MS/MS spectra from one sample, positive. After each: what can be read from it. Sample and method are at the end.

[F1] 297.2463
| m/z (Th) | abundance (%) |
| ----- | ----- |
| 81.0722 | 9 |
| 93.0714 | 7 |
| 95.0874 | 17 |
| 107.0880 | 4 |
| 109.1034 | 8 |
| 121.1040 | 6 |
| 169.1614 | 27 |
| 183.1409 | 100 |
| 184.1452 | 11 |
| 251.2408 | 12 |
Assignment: Likely formula C18H32O3 ([M+H]+, ion C18H33O3+). (p = 0.87). Eluted at 7.0 min.
Peaks: 81.0722 C6H9+; 93.0714 C7H9+; 95.0874 C7H11+; 107.0880 C8H11+ loss of C10H22O3; 109.1034 C8H13+ loss of C10H20O3; 169.1614 C11H21O+ loss of C7H12O2; 183.1409 C11H19O2+ loss of C7H14O; 251.2408 C17H31O+ loss of CH2O2

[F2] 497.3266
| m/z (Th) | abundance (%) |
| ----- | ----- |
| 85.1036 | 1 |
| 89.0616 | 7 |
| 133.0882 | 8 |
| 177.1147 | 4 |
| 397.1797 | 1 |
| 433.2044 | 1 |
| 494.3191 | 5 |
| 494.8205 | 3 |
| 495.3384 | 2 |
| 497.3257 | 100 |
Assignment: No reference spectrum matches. No confident formula. Small ions: 89.0616 C4H9O2+. Possible markers: 89.0616 (polyethylene glycol unit). Eluted at 7.0 min.

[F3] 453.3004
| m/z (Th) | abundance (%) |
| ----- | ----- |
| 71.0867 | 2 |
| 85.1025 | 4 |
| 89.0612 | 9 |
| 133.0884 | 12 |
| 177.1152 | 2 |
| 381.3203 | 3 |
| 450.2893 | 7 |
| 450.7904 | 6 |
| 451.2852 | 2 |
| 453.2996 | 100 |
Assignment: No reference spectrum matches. No confident formula. Small ions: 89.0612 C4H9O2+, 85.1025 C6H13+, 71.0867 C5H11+. Possible markers: 89.0612 (polyethylene glycol unit). Eluted at 7.0 min.

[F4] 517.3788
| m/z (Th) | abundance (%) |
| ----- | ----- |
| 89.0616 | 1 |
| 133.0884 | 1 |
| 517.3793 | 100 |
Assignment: [M+Na]+ of C26H54O8; a weak lead is Dodecylheptaglycol, CCCCCCCCCCCCOCCOCCOCCOCCOCCOCCOCCO or something close to it. This scan alone may not settle the call. (p = 0.57). Eluted at 7.0 min.
Peaks: 89.0616 C4H9O2+; 133.0884 C6H13O3+; 517.3793 C26H54NaO8+ (precursor)
Structure candidates for C26H54O8 [M+Na]+, most likely first: Dodecylheptaglycol, CCCCCCCCCCCCOCCOCCOCCOCCOCCOCCOCCO 57%; not listed 43%

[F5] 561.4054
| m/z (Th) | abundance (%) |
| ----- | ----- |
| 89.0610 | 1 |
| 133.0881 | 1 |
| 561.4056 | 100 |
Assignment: Likely Octaethylene glycol monododecyl ether, CCCCCCCCCCCCOCCOCCOCCOCCOCCOCCOCCOCCO or a close isomer (C28H58O9, [M+Na]+). This scan alone may not settle the call. (p = 0.71). Eluted at 7.0 min.
Peaks: 89.0610 C4H9O2+; 133.0881 C6H13O3+; 561.4056 C28H58NaO9+ (precursor)
Structure candidates for C28H58O9 [M+Na]+, most likely first: Octaethylene glycol monododecyl ether, CCCCCCCCCCCCOCCOCCOCCOCCOCCOCCOCCOCCO 71%; not listed 29%

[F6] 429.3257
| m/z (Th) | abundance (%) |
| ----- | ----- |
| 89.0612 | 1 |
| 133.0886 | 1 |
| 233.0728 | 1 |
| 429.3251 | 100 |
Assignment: Tentative composition C24H45O6+. (p = 0.53). Eluted at 7.0 min.

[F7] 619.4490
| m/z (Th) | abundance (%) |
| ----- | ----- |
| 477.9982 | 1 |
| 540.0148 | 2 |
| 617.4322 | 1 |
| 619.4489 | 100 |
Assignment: Tentative composition C31H64NaO10+. Another ion of the same compound would help confirm this. Eluted at 7.1 min.

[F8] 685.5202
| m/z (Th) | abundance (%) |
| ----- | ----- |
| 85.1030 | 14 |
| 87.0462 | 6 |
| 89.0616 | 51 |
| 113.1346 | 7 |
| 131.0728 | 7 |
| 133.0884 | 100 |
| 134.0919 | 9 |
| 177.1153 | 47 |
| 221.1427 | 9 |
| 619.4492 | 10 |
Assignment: [M+H]+ of C35H72O12; a weak lead is CCCCCCCCCCCCCOCCOCCOCCOCCOCCOCCOCCOCCOCCOCCOCCO or something close to it. Likely class: Organooxygen compounds. (p = 0.50). Eluted at 7.1 min.
Peaks: 85.1030 C6H13+; 87.0462 C4H7O2+; 89.0616 C4H9O2+; 113.1346 C8H17+; 131.0728 C6H11O3+; 133.0884 C6H13O3+; 177.1153 C8H17O4+; 619.4492 C33H63O10+ loss of C2H10O2
Structure candidates for C35H72O12 [M+H]+, most likely first: CCCCCCCCCCCCCOCCOCCOCCOCCOCCOCCOCCOCCOCCOCCOCCO 42%; CC(C)CCCCCCCCCCOCCOCCOCCOCCOCCOCCOCCOCCOCCOCCOCCO 5%; not listed 53%

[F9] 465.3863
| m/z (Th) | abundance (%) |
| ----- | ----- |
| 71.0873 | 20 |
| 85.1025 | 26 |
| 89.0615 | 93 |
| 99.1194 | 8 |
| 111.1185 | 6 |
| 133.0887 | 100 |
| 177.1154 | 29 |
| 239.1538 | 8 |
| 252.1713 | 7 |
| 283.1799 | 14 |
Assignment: Composition C25H53O7+; not identified further. Likely class: Organooxygen compounds. (p = 0.98). Eluted at 7.2 min.
Peaks: 71.0873 C5H11+; 85.1025 C6H13+; 111.1185 C8H15+; 177.1154 C8H17O4+; 283.1799 C12H27O7+ loss of C13H26

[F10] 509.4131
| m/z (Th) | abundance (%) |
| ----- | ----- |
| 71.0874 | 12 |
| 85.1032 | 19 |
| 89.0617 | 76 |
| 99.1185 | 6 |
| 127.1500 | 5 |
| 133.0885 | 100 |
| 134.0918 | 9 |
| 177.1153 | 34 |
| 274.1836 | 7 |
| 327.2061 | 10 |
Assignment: Likely formula C27H56O8 ([M+H]+, ion C27H57O8+). This scan alone may not settle the call. (p = 0.86). Eluted at 7.2 min.
Peaks: 71.0874 C5H11+; 85.1032 C6H13+; 99.1185 C7H15+; 127.1500 C9H19+; 177.1153 C8H17O4+; 327.2061 C14H31O8+ loss of C13H26
Structure candidates for C27H56O8 [M+H]+, most likely first: CCCCCCCCCCCCCOCCOCCOCCOCCOCCOCCOCCO 14%; CCCCCCCCCCCC(C)OCCOCCOCCOCCOCCOCCOCCO (in silico) 6%; CC(C)CCCCCCCCCCOCCOCCOCCOCCOCCOCCOCCO 3%; not listed 77%

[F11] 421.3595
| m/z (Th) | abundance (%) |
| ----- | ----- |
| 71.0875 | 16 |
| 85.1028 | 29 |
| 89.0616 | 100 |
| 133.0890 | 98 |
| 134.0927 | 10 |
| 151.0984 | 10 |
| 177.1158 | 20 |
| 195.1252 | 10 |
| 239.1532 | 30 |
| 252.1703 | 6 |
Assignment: Likely formula C23H48O6 ([M+H]+, ion C23H49O6+). Likely class: Organooxygen compounds. This scan alone may not settle the call. (p = 0.89). Eluted at 7.3 min.
Peaks: 71.0875 C5H11+; 85.1028 C6H13+; 151.0984 C6H15O4+; 195.1252 C8H19O5+; 239.1532 C10H23O6+ loss of C13H26
Structure candidates for C23H48O6 [M+H]+, most likely first: 2-[2-[2-[2-(2-tridecoxyethoxy)ethoxy]ethoxy]ethoxy]ethanol, CCCCCCCCCCCCCOCCOCCOCCOCCOCCO 42%; CC(C)CC(C)CC(C)CC(C)COCCOCCOCCOCCOCCO 3%; not listed 55%

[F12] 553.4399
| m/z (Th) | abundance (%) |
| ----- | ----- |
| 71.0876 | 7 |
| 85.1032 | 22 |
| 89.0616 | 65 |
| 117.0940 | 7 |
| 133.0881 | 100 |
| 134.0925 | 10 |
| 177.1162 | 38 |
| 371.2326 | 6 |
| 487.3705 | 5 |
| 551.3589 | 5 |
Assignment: Likely formula C29H60O9 ([M+H]+, ion C29H61O9+). This scan alone may not settle the call. (p = 0.83). Eluted at 7.3 min.
Peaks: 71.0876 C5H11+; 85.1032 C6H13+; 89.0616 C4H9O2+; 133.0881 C6H13O3+; 371.2326 C16H35O9+ loss of C13H26; 487.3705 C27H51O7+ loss of C2H10O2
Structure candidates for C29H60O9 [M+H]+, most likely first: CCCCCCCCCCCCCOCCOCCOCCOCCOCCOCCOCCOCCO 29%; CC(C)CCCCCCCCCCOCCOCCOCCOCCOCCOCCOCCOCCO 4%; not listed 67%

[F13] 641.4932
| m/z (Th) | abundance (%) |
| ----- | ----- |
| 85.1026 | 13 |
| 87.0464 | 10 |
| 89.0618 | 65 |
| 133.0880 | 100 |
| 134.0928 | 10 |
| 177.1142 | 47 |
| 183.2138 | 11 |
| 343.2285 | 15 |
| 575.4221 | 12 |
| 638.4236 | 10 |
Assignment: [M+H]+ of C33H68O11; a weak lead is C13-Alcohol-10-ethoxylate, CCCCCCCCCCCCCOCCOCCOCCOCCOCCOCCOCCOCCOCCOCCO or something close to it. Likely class: Organooxygen compounds. (p = 0.50). Eluted at 7.3 min.
Peaks: 85.1026 C6H13+; 87.0464 C4H7O2+; 89.0618 C4H9O2+; 133.0880 C6H13O3+; 177.1142 C8H17O4+; 183.2138 C13H27+; 343.2285 C22H31O3+; 575.4221 C31H59O9+ loss of C2H10O2
Structure candidates for C33H68O11 [M+H]+, most likely first: C13-Alcohol-10-ethoxylate, CCCCCCCCCCCCCOCCOCCOCCOCCOCCOCCOCCOCCOCCOCCO 34%; CC(C)CCCCCCCCCCOCCOCCOCCOCCOCCOCCOCCOCCOCCOCCO 3%; not listed 63%

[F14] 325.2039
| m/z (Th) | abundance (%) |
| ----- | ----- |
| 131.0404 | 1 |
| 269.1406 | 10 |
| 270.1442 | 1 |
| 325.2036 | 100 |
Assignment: Tentative composition C18H29O5+. May be an in-source fragment. (p = 0.78). Eluted at 7.3 min.
Peaks: 269.1406 C14H21O5+ loss of C4H8; 325.2036 C18H29O5+ (precursor)

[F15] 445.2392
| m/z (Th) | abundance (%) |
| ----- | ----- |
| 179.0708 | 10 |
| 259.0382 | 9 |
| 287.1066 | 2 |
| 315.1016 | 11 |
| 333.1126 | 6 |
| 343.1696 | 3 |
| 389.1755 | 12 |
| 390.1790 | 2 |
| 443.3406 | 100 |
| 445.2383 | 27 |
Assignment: Tentative composition C20H39NaO7P+. This scan alone may not settle the call. Some main peaks are unassigned, so the spectrum may be mixed. Eluted at 7.4 min.

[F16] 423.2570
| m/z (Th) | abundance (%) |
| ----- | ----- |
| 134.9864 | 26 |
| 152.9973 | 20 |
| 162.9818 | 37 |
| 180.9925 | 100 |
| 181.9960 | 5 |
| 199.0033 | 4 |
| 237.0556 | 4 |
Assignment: Tentatively dibutyl 2-dibutoxyphosphorylbutanedioate, CCCCOC(=O)CC(C(=O)OCCCC)P(=O)(OCCCC)OCCCC (C20H39O7P, [M+H]+). Likely class: Organic phosphonic acids and derivatives. (p = 0.64). Eluted at 7.4 min.
Peaks: 134.9864 C3H4O4P+; 152.9973 C3H6O5P+; 162.9818 C4H4O5P+; 180.9925 C4H6O6P+; 237.0556 C8H14O6P+ loss of C12H26O
Structure candidates for C20H39O7P [M+H]+, most likely first: dibutyl 2-dibutoxyphosphorylbutanedioate, CCCCOC(=O)CC(C(=O)OCCCC)P(=O)(OCCCC)OCCCC 64%; not listed 36%

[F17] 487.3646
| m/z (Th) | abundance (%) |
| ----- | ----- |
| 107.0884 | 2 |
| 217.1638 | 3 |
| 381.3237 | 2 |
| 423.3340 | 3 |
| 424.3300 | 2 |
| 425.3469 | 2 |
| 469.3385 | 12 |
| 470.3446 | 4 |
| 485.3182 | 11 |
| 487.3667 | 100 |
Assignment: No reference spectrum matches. No confident formula. Eluted at 7.6 min.

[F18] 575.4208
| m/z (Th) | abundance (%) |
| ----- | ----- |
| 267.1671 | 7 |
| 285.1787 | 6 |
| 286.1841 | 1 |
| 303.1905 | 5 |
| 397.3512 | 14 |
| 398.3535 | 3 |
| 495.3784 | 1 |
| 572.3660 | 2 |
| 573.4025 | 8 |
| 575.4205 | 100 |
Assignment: Tentative composition C29H60NaO9+. Another ion of the same compound would help confirm this. Eluted at 7.6 min.

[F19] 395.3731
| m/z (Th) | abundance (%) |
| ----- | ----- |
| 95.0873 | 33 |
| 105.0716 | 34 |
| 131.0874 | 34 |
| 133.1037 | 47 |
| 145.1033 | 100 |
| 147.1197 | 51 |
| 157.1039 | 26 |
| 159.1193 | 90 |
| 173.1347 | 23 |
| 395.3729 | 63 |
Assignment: Likely formula C29H50O2 ([M+H-2H2O]+, ion C29H47+). Likely class: Steroids and steroid derivatives. (p = 0.90). Eluted at 7.6 min.
Peaks: 95.0873 C7H11+; 105.0716 C8H9+; 131.0874 C10H11+; 133.1037 C10H13+; 145.1033 C11H13+; 147.1197 C11H15+; 157.1039 C12H13+; 159.1193 C12H15+; 173.1347 C13H17+; 395.3729 C29H47+ (precursor)

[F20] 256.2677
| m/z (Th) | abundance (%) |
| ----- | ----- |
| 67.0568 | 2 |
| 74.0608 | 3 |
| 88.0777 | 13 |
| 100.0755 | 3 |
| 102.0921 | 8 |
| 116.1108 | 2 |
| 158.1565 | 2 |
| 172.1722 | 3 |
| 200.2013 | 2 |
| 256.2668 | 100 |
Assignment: Likely formula C16H33NO ([M+H]+, ion C16H34NO+). This scan alone may not settle the call. (p = 0.74). Eluted at 7.7 min.
Peaks: 74.0608 C3H8NO+ loss of C13H26; 88.0777 C4H10NO+ loss of C12H24; 100.0755 C5H10NO+ loss of C11H24; 102.0921 C5H12NO+ loss of C11H22; 158.1565 C9H20NO+ loss of C7H14; 172.1722 C10H22NO+ loss of C6H12; 200.2013 C12H26NO+ loss of C4H8; 256.2668 C16H34NO+ (precursor)
Structure candidates for C16H33NO [M+H]+, most likely first: N-tetradecylacetamide, CCCCCCCCCCCCCCNC(C)=O 30%; Palmitamide, CCCCCCCCCCCCCCCC(N)=O 10%; N-(12-methyltridecyl)acetamide, CC(=O)NCCCCCCCCCCCC(C)C 8%; N-methylpentadecanamide, CCCCCCCCCCCCCCC(=O)NC 3%; not listed 49%

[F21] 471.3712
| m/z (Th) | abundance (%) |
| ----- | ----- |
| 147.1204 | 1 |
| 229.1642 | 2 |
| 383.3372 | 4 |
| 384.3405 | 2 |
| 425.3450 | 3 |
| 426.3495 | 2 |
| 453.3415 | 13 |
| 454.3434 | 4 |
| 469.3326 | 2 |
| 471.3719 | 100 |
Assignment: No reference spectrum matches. No confident formula. Eluted at 7.7 min.

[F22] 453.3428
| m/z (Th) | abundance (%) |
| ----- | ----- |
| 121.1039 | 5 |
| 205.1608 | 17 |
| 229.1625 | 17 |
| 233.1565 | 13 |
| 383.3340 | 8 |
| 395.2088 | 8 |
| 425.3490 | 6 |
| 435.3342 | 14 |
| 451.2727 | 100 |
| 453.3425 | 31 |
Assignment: Tentative composition C30H45O3+. This scan alone may not settle the call. Eluted at 7.7 min.

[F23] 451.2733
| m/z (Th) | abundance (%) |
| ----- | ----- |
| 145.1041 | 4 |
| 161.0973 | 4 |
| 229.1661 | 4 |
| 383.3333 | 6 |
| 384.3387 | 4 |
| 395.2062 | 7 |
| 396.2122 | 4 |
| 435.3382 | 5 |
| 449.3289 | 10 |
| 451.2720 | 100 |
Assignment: Tentative composition C25H39O7+. This scan alone may not settle the call. Eluted at 7.7 min.

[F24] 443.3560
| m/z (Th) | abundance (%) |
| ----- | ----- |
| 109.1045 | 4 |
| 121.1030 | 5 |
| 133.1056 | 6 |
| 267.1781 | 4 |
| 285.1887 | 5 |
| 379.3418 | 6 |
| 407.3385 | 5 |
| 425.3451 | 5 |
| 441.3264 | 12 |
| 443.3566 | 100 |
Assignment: Tentative composition C29H47O3+. (p = 0.79). Eluted at 7.8 min.
Peaks: 121.1030 C9H13+; 285.1887 C19H25O2+ loss of C10H22O; 379.3418 C28H43+ loss of CH2O2 + H2O; 407.3385 C29H43O+ loss of 2 H2O; 425.3451 C29H45O2+ loss of H2O; 443.3566 C29H47O3+ (precursor)

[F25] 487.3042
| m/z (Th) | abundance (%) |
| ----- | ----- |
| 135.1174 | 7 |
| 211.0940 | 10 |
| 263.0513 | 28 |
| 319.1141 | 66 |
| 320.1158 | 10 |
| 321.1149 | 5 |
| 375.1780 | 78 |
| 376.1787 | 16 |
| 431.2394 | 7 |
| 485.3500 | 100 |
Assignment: Tentative composition C29H44O4P+. Eluted at 7.8 min.

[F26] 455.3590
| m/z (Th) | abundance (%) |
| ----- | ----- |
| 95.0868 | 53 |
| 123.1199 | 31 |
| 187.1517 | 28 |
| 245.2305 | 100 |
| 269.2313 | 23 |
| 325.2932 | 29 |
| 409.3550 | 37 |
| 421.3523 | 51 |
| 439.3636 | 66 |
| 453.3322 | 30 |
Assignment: Tentative composition C30H47O3+. This scan alone may not settle the call. Eluted at 7.8 min.

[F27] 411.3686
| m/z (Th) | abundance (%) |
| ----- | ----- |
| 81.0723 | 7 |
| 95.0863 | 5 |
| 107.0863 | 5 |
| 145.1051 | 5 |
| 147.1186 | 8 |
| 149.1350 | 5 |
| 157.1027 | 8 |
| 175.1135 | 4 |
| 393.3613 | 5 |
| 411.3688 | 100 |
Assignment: Tentative composition C29H47O+. This scan alone may not settle the call. (p = 0.71). Eluted at 7.8 min.
Peaks: 95.0863 C7H11+; 107.0863 C8H11+; 147.1186 C11H15+; 149.1350 C11H17+; 157.1027 C12H13+; 175.1135 C12H15O+; 411.3688 C29H47O+ (precursor)

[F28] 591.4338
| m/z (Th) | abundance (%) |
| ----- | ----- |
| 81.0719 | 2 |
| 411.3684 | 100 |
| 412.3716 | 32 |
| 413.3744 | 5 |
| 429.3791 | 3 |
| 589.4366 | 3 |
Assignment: Tentative composition C35H59O7+. This scan alone may not settle the call. (p = 0.66). Eluted at 7.9 min.
Peaks: 411.3684 C29H47O+ loss of C6H12O6
Structure candidates for C35H58O7 [M+H]+, most likely first: CCC(CCC(C)C1CCC2C3C(=O)C=C4CC(OC5OC(CO)C(O)C(O)C5O)CCC4(C)C3CCC12C)C(C)C 28%; not listed 72%

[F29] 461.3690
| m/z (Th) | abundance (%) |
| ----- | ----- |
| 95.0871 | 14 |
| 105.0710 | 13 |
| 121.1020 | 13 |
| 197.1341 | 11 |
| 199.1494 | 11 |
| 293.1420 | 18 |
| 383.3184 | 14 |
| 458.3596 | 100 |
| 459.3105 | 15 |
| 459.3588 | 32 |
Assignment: Tentative composition C29H49O4+. This scan alone may not settle the call. Eluted at 7.9 min.

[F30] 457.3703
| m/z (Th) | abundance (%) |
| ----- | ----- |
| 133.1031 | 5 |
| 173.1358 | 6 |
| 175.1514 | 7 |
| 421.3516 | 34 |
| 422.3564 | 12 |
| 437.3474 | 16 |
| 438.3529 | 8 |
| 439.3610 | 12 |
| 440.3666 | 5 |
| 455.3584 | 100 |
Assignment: Tentative composition C30H49O3+. This scan alone may not settle the call. Eluted at 7.9 min.

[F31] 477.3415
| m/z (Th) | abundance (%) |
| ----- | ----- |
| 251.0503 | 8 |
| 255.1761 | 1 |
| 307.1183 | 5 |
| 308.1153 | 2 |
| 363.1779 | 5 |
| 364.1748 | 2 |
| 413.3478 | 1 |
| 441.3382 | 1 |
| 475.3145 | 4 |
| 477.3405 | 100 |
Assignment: Tentative composition C30H46NaO3+. Another ion of the same compound would help confirm this. Eluted at 7.9 min.

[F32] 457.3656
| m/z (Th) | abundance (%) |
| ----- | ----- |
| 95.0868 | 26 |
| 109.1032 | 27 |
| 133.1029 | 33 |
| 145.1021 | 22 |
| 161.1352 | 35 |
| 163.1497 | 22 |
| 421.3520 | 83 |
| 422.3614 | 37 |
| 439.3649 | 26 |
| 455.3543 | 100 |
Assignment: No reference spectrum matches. Formula candidates: C30H49O3+ (score 0.15, explains 79%). Small ions: 163.1497 C12H19+, 133.1029 C10H13+, 109.1032 C8H13+, 95.0868 C7H11+. Eluted at 8.0 min.

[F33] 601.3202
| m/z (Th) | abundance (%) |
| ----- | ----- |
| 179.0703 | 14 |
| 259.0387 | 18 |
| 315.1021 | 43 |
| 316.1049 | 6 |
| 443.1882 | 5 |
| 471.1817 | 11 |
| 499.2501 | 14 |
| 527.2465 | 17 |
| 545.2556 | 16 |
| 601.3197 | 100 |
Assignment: Likely formula C28H51O10P ([M+Na]+, ion C28H51NaO10P+). This scan alone may not settle the call. (p = 0.72). Eluted at 8.1 min.
Peaks: 471.1817 C20H33NaO9P+ loss of C8H18O; 527.2465 C24H41NaO9P+ loss of C4H10O; 545.2556 C24H43NaO10P+ loss of C4H8; 601.3197 C28H51NaO10P+ (precursor)

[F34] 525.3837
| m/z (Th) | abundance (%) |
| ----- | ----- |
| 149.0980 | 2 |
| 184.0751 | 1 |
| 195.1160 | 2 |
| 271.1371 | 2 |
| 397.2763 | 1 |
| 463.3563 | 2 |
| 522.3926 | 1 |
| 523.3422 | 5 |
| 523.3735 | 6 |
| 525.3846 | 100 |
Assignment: Composition C28H54NaO7+; not identified further. This scan alone may not settle the call. Eluted at 8.1 min.

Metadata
Sample origin: Homo sapiens
Acquired on: maXis
Clinical group: pregnant
Method: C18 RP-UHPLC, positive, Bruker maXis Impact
Material: rectal swab
Treatment: before probiotic supplement
Dataset: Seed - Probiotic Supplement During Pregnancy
